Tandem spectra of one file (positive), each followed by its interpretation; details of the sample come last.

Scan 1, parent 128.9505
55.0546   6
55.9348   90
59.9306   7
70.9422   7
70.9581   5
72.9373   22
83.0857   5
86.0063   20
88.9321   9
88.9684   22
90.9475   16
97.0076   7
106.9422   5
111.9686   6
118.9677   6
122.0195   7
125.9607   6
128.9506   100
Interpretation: Likely inorganic or metal-containing ion. RT = 312 s

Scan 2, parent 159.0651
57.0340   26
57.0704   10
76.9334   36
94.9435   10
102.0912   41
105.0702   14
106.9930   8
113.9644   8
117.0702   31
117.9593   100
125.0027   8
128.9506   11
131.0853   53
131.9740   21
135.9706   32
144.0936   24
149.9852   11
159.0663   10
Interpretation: Likely inorganic or metal-containing ion. A better scan would help confirm this. RT = 319 s

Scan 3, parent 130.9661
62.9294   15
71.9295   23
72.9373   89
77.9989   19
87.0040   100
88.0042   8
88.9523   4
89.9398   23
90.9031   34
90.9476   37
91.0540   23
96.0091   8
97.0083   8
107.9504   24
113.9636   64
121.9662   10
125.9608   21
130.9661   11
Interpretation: Likely inorganic or metal-containing ion. RT = 311 s

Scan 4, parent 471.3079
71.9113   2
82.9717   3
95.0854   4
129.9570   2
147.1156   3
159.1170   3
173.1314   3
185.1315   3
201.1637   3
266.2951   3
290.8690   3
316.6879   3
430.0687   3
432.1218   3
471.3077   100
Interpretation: Best ion formula, uncertain: C29H43O5+. A better scan would help confirm this. RT = 330 s

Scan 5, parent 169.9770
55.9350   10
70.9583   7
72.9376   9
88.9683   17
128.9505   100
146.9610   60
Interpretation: Likely inorganic or metal-containing ion. RT = 313 s

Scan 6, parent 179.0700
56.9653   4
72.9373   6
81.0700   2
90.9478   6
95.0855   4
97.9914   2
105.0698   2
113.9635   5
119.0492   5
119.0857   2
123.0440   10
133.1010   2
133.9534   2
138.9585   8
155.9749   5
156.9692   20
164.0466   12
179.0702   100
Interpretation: Best ion formula, uncertain: C10H11O3+. Another ion of the same compound would help confirm this. RT = 313 s

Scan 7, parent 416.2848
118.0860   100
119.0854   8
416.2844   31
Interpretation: Low-mass fragments fit 119.0854 C9H11+, 118.0860 C5H12NO2+. Formula: undetermined. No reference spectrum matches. RT = 314 s

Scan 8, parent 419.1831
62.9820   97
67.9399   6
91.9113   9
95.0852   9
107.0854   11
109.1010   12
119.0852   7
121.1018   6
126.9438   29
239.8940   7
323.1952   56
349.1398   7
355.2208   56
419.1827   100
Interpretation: Low-mass fragments fit 119.0852 C9H11+, 109.1010 C8H13+, 107.0854 C8H11+, 95.0852 C7H11+. Formula: undetermined. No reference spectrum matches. RT = 326 s

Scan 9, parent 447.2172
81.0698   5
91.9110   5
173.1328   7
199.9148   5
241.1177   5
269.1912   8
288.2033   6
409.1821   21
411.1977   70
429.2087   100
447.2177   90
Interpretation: Precursor loses 2 H2O to 411.1977. Low-mass fragments fit 173.1328 C13H17+. Candidate ion formulas, none certain: C16H35N2O12+ 0.50. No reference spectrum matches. RT = 309 s

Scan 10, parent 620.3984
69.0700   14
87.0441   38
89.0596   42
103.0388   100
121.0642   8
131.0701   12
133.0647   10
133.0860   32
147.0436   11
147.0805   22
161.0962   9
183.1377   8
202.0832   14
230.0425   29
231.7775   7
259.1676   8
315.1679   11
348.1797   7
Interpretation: C31H58NO11+; most likely C31H54O11 as [M+NH4]+. No structure assigned. RT = 313 s.
Fragment ions: 69.0700 = C5H9+; 87.0441 = C4H7O2+; 89.0596 = C4H9O2+; 103.0388 = C4H7O3+; 121.0642 = C8H9O+; 131.0701 = C6H11O3+; 133.0647 = C9H9O+; 133.0860 = C6H13O3+; 147.0436 = C9H7O2+; 147.0805 = C10H11O+; 161.0962 = C11H13O+; 183.1377 = C11H19O2+; 230.0425 = C9H10O7+•; 315.1679 = C15H25NO6+•
Possible structures for C31H54O11 [M+NH4]+ (probability): O=C(O)COCCOCCOCCOCCOCCOCCOCCOc1ccc(CCCCCCCCCO)cc1 (in silico) (0.15); something else (0.85)

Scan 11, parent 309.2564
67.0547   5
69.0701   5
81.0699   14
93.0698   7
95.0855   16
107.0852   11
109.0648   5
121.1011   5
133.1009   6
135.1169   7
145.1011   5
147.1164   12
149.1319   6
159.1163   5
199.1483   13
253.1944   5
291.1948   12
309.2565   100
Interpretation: Best ion formula, uncertain: C23H33+. A better scan would help confirm this. RT = 309 s.
Fragment ions: 67.0547 = C5H7+; 69.0701 = C5H9+; 81.0699 = C6H9+; 93.0698 = C7H9+; 95.0855 = C7H11+; 107.0852 = C8H11+; 121.1011 = C9H13+; 133.1009 = C10H13+; 135.1169 = C10H15+; 145.1011 = C11H13+; 147.1164 = C11H15+; 149.1319 = C11H17+; 159.1163 = C12H15+; 199.1483 = C15H19+; 253.1944 = C19H25+ (loss of C4H8); 309.2565 = C23H33+ (precursor)

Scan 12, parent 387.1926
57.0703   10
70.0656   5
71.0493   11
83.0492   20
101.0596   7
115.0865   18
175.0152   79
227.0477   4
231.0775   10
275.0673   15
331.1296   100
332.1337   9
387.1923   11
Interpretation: Best ion formula, uncertain: C19H32O6P+. RT = 328 s.
Fragment ions: 57.0703 = C4H9+; 71.0493 = C4H7O+; 83.0492 = C5H7O+; 101.0596 = C5H9O2+; 175.0152 = C6H8O4P+; 231.0775 = C10H16O4P+; 275.0673 = C11H16O6P+; 331.1296 = C15H24O6P+ (loss of C4H8); 387.1923 = C19H32O6P+ (precursor)
Possible structures for C19H31O6P [M+H]+ (probability): CC(C)(C)c1ccc(OP2(=O)OCC(CO)(CO)CO2)c(C(C)(C)C)c1 (in silico) (0.18); something else (0.82)

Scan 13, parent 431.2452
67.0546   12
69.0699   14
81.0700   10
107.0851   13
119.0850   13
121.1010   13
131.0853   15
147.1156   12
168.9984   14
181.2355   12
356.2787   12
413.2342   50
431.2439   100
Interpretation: Precursor loses H2O to 413.2342. Low-mass fragments fit 131.0853 C10H11+, 121.1010 C9H13+, 119.0850 C9H11+, 107.0851 C8H11+, 81.0700 C6H9+, 69.0699 C5H9+, 67.0546 C5H7+. Candidate ion formulas, none certain: C25H36ClN2O2+ 0.17. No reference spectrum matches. RT = 309 s

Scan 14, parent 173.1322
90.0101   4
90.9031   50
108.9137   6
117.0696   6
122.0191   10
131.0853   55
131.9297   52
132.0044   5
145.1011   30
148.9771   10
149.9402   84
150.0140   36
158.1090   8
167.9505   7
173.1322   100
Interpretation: Best ion formula, uncertain: C13H17+. Some main peaks are unassigned, so the spectrum may be mixed. RT = 316 s

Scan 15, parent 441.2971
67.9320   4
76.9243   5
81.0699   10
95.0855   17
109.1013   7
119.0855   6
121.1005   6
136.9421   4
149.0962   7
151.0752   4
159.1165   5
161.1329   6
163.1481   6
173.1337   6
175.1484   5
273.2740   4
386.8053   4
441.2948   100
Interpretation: Best ion formula, uncertain: C26H42NaO4+. RT = 318 s.
Fragment ions: 81.0699 = C6H9+; 95.0855 = C7H11+; 109.1013 = C8H13+; 119.0855 = C9H11+; 121.1005 = C9H13+; 149.0962 = C10H13O+; 151.0752 = C9H11O2+; 159.1165 = C12H15+; 161.1329 = C12H17+; 163.1481 = C12H19+; 175.1484 = C13H19+; 441.2948 = C26H42NaO4+ (precursor)

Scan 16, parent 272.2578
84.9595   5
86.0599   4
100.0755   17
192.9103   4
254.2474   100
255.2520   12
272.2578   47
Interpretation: C16H34NO2+; most likely C16H33NO2 as [M+H]+. No structure assigned. RT = 312 s.
Fragment ions: 86.0599 = C4H8NO+; 100.0755 = C5H10NO+; 254.2474 = C16H32NO+ (loss of H2O); 272.2578 = C16H34NO2+ (precursor)
Possible structures for C16H33NO2 [M+H]+ (probability): CCCCCCCCCCCCN1CCOC(O)C1 (in silico) (0.11); something else (0.89)

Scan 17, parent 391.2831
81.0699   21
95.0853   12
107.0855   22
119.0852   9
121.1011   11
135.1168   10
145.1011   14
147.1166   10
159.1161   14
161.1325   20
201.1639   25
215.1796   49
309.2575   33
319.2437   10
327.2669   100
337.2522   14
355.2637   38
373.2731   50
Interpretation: C24H39O4+; most likely C24H38O4 as [M+H]+. No structure assigned. RT = 308 s.
Fragment ions: 81.0699 = C6H9+; 95.0853 = C7H11+; 107.0855 = C8H11+; 119.0852 = C9H11+; 121.1011 = C9H13+; 135.1168 = C10H15+; 145.1011 = C11H13+; 147.1166 = C11H15+; 159.1161 = C12H15+; 161.1325 = C12H17+; 201.1639 = C15H21+; 215.1796 = C16H23+; 309.2575 = C23H33+ (loss of CH6O4); 327.2669 = C23H35O+ (loss of CH2O2 + H2O); 337.2522 = C24H33O+ (loss of 3 H2O); 355.2637 = C24H35O2+ (loss of 2 H2O); 373.2731 = C24H37O3+ (loss of H2O)
Possible structures for C24H38O4 [M+H]+ (probability): 3alpha,12beta-Dihydroxy-5beta-chol-9(11)-en-24-oic Acid, CC(CCC(=O)O)C1CCC2C3CCC4CC(O)CCC4(C)C3=CC(O)C12C (0.30); 7beta-Hydroxy-12-oxo-5beta-cholan-24-oic Acid, CC(CCC(=O)O)C1CCC2C3C(O)CC4CCCCC4(C)C3CC(=O)C12C (0.08); 3a,7k-chenodeoxy-cholic-acid, CC(CCC(=O)O)C1CCC2C3C(=O)CC4CC(O)CCC4(C)C3CCC12C (0.05); CC(CC(O)C(=O)O)C1CCC2C3CCC4CCCCC4(C)C3CC(=O)C12C (0.04); something else (0.53)

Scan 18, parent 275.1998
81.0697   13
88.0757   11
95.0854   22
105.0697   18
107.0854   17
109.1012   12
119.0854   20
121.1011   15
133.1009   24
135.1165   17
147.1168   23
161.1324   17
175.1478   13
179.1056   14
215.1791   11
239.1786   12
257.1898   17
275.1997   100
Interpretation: Precursor loses H2O to 257.1898, 2 H2O to 239.1786, C2H4O2 to 215.1791. Low-mass fragments fit 161.1324 C12H17+, 147.1168 C11H15+, 135.1165 C10H15+, 133.1009 C10H13+, 121.1011 C9H13+, 119.0854 C9H11+, 109.1012 C8H13+, 107.0854 C8H11+, 105.0697 C8H9+, 95.0854 C7H11+, 81.0697 C6H9+. Formula: undetermined. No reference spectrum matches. RT = 308 s

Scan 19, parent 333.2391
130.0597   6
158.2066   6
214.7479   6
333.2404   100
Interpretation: Best ion formula, uncertain: C19H34NaO3+. A better scan would help confirm this. RT = 325 s

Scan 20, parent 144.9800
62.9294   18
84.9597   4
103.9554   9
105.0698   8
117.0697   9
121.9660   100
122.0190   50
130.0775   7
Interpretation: Likely inorganic or metal-containing ion. RT = 325 s

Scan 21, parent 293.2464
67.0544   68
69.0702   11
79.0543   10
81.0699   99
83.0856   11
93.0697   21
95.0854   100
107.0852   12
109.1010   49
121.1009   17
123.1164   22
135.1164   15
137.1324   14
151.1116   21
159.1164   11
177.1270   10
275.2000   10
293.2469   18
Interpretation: Tentatively the lipid FA 18:3 methyl ester (C19H32O2, [M+H]+). RT = 323 s.
Fragment ions: 67.0544 = C5H7+; 69.0702 = C5H9+; 79.0543 = C6H7+; 81.0699 = C6H9+; 83.0856 = C6H11+; 93.0697 = C7H9+; 95.0854 = C7H11+; 107.0852 = C8H11+; 109.1010 = C8H13+; 121.1009 = C9H13+; 123.1164 = C9H15+; 135.1164 = C10H15+; 137.1324 = C10H17+; 151.1116 = C10H15O+; 159.1164 = C12H15+; 177.1270 = C12H17O+; 293.2469 = C19H33O2+ (precursor)

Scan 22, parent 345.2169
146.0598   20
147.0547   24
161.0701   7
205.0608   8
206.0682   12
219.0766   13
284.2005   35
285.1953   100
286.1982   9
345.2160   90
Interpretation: C20H29N2O3+; most likely C20H28N2O3 as [M+H]+. No structure assigned. RT = 307 s.
Fragment ions: 146.0598 = C9H8NO+; 147.0547 = C8H7N2O+; 161.0701 = C9H9N2O+; 205.0608 = C10H9N2O3+; 206.0682 = C10H10N2O3+•; 219.0766 = C11H11N2O3+; 284.2005 = C19H26NO+ (loss of CH3NO2); 285.1953 = C18H25N2O+ (loss of C2H4O2); 345.2160 = C20H29N2O3+ (precursor)

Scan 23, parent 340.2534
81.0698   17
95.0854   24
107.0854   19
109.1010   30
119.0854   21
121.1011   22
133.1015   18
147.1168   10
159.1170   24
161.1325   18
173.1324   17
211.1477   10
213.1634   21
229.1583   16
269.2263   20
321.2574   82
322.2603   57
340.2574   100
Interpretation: Low-mass fragments fit 133.1015 C10H13+, 121.1011 C9H13+, 119.0854 C9H11+, 109.1010 C8H13+, 107.0854 C8H11+, 95.0854 C7H11+, 81.0698 C6H9+. Formula: undetermined. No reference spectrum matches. RT = 322 s

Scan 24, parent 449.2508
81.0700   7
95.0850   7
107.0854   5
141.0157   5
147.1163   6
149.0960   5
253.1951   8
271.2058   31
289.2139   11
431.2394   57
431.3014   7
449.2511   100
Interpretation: Best ion formula, uncertain: C23H38NaO7+. Another ion of the same compound would help confirm this. RT = 307 s.
Fragment ions: 81.0700 = C6H9+; 95.0850 = C7H11+; 107.0854 = C8H11+; 141.0157 = C4H6NaO4+; 147.1163 = C11H15+; 149.0960 = C10H13O+; 271.2058 = C19H27O+; 289.2139 = C17H30NaO2+; 431.2394 = C23H36NaO6+ (loss of H2O); 449.2511 = C23H38NaO7+ (precursor)

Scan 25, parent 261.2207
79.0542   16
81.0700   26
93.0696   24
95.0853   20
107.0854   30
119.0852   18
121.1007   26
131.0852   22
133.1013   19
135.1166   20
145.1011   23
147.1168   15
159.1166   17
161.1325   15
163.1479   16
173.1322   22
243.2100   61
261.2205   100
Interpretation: Tentatively the lipid FA 18:3 (C18H30O2, [M+H-H2O]+). RT = 324 s.
Fragment ions: 79.0542 = C6H7+; 81.0700 = C6H9+; 93.0696 = C7H9+; 95.0853 = C7H11+; 107.0854 = C8H11+; 119.0852 = C9H11+; 121.1007 = C9H13+; 131.0852 = C10H11+; 133.1013 = C10H13+; 135.1166 = C10H15+; 145.1011 = C11H13+; 147.1168 = C11H15+; 159.1166 = C12H15+; 161.1325 = C12H17+; 163.1479 = C12H19+ (loss of C6H10O); 173.1322 = C13H17+ (loss of C5H12O); 243.2100 = C18H27+ (loss of H2O); 261.2205 = C18H29O+ (precursor)

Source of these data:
Source: Mus musculus
Mass spectrometer: Q Exactive
Study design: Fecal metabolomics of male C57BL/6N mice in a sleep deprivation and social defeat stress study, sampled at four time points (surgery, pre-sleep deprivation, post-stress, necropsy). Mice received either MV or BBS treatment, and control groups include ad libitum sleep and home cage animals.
Time: surgery
Strain: C57BL/6N
Material: stool
Latitude and longitude as deposited: 42.06 N, 87.67 W
Treatment: MV
Method: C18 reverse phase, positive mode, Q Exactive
Extract: methanol-water (1:1)
Sleep: sleep deprivation
Data set: ONR Primary - Stool
Repository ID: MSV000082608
